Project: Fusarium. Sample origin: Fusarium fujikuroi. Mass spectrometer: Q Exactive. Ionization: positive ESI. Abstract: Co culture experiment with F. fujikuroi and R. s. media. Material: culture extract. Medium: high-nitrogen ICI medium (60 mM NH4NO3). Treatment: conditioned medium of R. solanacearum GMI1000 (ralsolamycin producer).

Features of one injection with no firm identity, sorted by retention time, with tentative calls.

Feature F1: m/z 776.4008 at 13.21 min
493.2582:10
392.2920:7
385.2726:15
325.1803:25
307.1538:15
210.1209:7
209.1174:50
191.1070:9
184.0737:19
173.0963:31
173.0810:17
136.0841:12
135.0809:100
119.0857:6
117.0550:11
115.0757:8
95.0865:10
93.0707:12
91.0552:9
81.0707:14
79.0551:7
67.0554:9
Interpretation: Best ion formula, uncertain: C45H54N5O7+.
Annotated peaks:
392.2920 C22H38N3O3+
385.2726 C20H37N2O5+
325.1803 C21H25O3+
209.1174 C12H17O3+
191.1070 C12H15O2+
184.0737 C9H12O4+•
173.0963 C12H13O+
173.0810 C8H13O4+
135.0809 C9H11O+
119.0857 C9H11+
117.0550 C5H9O3+
115.0757 C6H11O2+
95.0865 C7H11+
93.0707 C7H9+
91.0552 C7H7+
81.0707 C6H9+
79.0551 C6H7+
67.0554 C5H7+

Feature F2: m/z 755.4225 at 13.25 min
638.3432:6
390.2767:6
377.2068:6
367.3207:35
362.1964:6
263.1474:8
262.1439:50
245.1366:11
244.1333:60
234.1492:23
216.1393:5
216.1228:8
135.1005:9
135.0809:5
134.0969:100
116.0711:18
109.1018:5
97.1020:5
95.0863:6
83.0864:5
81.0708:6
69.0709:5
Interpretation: Small ions: 134.0969 C9H12N+, 116.0711 C5H10NO2+, 109.1018 C8H13+, 95.0863 C7H11+, 83.0864 C6H11+, 81.0708 C6H9+.

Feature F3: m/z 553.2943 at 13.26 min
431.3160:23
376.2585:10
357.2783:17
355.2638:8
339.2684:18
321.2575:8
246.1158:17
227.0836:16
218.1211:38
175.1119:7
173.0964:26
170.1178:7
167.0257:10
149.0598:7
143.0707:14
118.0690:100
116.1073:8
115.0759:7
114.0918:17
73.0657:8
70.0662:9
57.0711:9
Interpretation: Small ions: 116.1073 C6H14NO+, 115.0759 C6H11O2+, 114.0918 C6H12NO+, 73.0657 C4H9O+. Candidate ion formulas, none certain: C28H45N2O7S+ 0.18.

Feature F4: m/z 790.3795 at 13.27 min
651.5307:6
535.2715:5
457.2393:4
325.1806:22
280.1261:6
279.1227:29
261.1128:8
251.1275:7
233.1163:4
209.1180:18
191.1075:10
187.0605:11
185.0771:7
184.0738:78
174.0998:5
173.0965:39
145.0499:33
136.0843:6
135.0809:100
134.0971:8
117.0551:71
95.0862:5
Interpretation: Small ions: 135.0809 C9H11O+, 134.0971 C9H12N+, 117.0551 C5H9O3+.

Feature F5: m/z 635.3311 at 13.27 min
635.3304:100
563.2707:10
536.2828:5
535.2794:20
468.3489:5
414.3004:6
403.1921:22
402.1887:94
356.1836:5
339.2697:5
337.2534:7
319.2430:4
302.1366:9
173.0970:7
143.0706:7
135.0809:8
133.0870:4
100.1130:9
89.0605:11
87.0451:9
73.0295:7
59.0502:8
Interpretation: Small ions: 135.0809 C9H11O+, 100.1130 C6H14N+, 89.0605 C4H9O2+.

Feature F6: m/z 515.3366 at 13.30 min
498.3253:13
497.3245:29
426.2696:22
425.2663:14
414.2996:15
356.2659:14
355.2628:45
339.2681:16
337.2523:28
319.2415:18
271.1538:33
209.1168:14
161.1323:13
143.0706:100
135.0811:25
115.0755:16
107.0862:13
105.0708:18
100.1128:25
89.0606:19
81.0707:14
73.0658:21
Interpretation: Best ion formula, uncertain: C31H47O6+. This scan alone may not settle the call.
Annotated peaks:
355.2628 C24H35O2+
339.2681 C24H35O+
337.2523 C24H33O+
271.1538 C14H23O5+
161.1323 C12H17+
135.0811 C9H11O+
115.0755 C6H11O2+
107.0862 C8H11+
105.0708 C8H9+
81.0707 C6H9+
73.0658 C4H9O+

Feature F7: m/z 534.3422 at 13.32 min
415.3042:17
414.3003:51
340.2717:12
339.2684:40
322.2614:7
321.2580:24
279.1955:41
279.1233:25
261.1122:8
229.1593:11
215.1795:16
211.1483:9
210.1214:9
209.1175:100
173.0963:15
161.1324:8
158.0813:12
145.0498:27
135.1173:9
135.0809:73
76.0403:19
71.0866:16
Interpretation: Ion C30H48NO7+, likely [M+H]+ of C30H47NO7; structure open.
Annotated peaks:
414.3003 C26H40NO3+
339.2684 C24H35O+
321.2580 C24H33+
279.1955 C17H27O3+
279.1233 C15H19O5+
261.1122 C15H17O4+
229.1593 C16H21O+
215.1795 C16H23+
211.1483 C16H19+
209.1175 C12H17O3+
173.0963 C12H13O+
161.1324 C12H17+
158.0813 C7H12NO3+
145.0498 C6H9O4+
135.1173 C10H15+
135.0809 C9H11O+
76.0403 C2H6NO2+
71.0866 C5H11+
Ranked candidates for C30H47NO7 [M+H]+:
CC(=O)OC1CCC2(C)C(CCC3C2CC(OC(C)=O)C2(C)C(C(C)CCC(=O)NCC(=O)O)CCC32)C1 (in silico) 0.07
CC(CCC(=O)NCC(=O)O)C1CCC2C3CCC4CC(OC(=O)CCC(=O)O)CCC4(C)C3CCC12C 0.04
none of these 0.89

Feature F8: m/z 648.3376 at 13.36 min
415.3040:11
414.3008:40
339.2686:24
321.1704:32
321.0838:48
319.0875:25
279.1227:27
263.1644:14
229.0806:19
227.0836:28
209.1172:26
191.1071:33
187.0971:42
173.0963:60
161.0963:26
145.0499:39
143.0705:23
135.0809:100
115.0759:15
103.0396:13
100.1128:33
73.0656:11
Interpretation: Small ions: 135.0809 C9H11O+, 115.0759 C6H11O2+, 103.0396 C4H7O3+, 100.1128 C6H14N+, 73.0656 C4H9O+.

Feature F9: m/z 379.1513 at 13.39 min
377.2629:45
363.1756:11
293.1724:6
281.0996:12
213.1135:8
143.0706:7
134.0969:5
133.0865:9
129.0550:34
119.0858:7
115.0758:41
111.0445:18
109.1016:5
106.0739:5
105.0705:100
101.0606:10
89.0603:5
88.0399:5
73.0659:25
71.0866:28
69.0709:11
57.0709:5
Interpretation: Best ion formula, uncertain: C18H28KO6+. This ion alone may not settle the call.
Annotated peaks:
213.1135 C11H17O4+
133.0865 C6H13O3+
129.0550 C6H9O3+
119.0858 C9H11+
115.0758 C6H11O2+
111.0445 C6H7O2+
109.1016 C8H13+
105.0705 C8H9+
101.0606 C5H9O2+
89.0603 C4H9O2+
73.0659 C4H9O+
71.0866 C5H11+
69.0709 C5H9+
57.0709 C4H9+

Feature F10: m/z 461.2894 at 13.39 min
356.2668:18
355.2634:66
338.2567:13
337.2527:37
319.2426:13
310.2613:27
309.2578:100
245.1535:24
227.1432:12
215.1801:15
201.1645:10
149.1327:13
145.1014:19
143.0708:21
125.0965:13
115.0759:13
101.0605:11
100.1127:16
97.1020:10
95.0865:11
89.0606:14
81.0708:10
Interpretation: Ion C27H41O6+, likely [M+H]+ of C27H40O6; structure open.
Annotated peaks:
355.2634 C24H35O2+
337.2527 C24H33O+
319.2426 C24H31+
309.2578 C23H33+
245.1535 C16H21O2+
227.1432 C16H19O+
215.1801 C16H23+
201.1645 C15H21+
149.1327 C11H17+
145.1014 C11H13+
125.0965 C8H13O+
115.0759 C6H11O2+
101.0605 C5H9O2+
97.1020 C7H13+
95.0865 C7H11+
81.0708 C6H9+

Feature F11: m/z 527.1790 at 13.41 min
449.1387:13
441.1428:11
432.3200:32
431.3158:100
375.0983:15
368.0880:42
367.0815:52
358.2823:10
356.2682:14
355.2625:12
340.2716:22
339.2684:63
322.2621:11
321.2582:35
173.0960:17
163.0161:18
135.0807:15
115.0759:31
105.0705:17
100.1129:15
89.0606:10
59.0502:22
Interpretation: Small ions: 135.0807 C9H11O+, 115.0759 C6H11O2+, 105.0705 C8H9+, 100.1129 C6H14N+, 89.0606 C4H9O2+.

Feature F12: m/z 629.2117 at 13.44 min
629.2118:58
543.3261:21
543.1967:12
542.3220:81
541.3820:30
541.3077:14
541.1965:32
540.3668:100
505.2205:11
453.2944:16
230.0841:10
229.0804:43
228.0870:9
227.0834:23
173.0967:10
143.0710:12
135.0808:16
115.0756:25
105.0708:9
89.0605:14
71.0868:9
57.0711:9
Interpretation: Small ions: 135.0808 C9H11O+, 115.0756 C6H11O2+, 105.0708 C8H9+, 89.0605 C4H9O2+.

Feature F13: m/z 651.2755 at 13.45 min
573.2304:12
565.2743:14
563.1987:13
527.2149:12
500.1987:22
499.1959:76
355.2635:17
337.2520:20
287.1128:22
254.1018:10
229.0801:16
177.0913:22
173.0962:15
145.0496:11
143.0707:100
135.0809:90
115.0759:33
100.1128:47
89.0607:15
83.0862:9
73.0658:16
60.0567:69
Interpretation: Losses from the precursor: C6H6 to 573.2304. Small ions: 135.0809 C9H11O+, 115.0759 C6H11O2+, 100.1128 C6H14N+, 89.0607 C4H9O2+, 83.0862 C6H11+. Possible markers: 89.0607 (polyethylene glycol unit).

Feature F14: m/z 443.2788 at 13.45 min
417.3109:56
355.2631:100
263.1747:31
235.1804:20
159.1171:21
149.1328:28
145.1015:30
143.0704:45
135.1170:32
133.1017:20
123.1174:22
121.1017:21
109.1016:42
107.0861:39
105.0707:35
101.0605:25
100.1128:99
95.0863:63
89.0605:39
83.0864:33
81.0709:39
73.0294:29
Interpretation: Best ion formula, uncertain: C27H39O5+.
Annotated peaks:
355.2631 C24H35O2+ (loss of C3H4O3)
159.1171 C12H15+
149.1328 C11H17+
145.1015 C11H13+
135.1170 C10H15+
133.1017 C10H13+
123.1174 C9H15+
121.1017 C9H13+
109.1016 C8H13+
107.0861 C8H11+
105.0707 C8H9+
101.0605 C5H9O2+
95.0863 C7H11+
83.0864 C6H11+
81.0709 C6H9+
73.0294 C3H5O2+
Ranked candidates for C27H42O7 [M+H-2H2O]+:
CC(=O)C(=O)OC1CCC2(C)C(C1)CC(O)C1C2CC(O)C2(C)C(C(C)CCC(=O)O)CCC12 0.21
COC(=O)CCC(C)C1CCC2C3C(OC=O)CC4CC(O)CCC4(C)C3CC(OC=O)C12C 0.04
none of these 0.75

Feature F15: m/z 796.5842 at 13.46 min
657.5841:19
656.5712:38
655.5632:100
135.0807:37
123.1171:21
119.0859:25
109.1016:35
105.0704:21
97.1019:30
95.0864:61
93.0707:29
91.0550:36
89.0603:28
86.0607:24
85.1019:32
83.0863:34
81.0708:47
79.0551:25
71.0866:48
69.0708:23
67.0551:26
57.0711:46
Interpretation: Ion formula C45H83NO8P+; adduct and structure open.
Annotated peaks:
657.5841 C43H77O4+
135.0807 C9H11O+
123.1171 C9H15+
119.0859 C9H11+
109.1016 C8H13+
105.0704 C8H9+
97.1019 C7H13+
95.0864 C7H11+
93.0707 C7H9+
91.0550 C7H7+
86.0607 C4H8NO+
85.1019 C6H13+
83.0863 C6H11+
81.0708 C6H9+
79.0551 C6H7+
71.0866 C5H11+
69.0708 C5H9+
67.0551 C5H7+
57.0711 C4H9+
